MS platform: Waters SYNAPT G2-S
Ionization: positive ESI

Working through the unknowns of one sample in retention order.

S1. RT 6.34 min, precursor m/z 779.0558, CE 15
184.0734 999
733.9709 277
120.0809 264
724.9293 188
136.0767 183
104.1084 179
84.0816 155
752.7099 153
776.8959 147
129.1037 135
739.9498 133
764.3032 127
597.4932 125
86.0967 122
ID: Unknown. The spectrum may be mixed.

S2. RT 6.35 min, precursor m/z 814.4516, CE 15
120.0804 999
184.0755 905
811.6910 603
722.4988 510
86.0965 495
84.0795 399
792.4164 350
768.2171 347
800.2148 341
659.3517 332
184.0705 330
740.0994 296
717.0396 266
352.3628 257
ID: Unassigned. The spectrum may be mixed.

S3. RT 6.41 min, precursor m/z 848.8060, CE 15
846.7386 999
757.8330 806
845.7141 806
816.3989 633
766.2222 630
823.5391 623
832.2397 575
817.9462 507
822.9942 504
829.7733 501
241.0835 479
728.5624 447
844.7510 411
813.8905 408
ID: Unknown. The spectrum may be mixed.
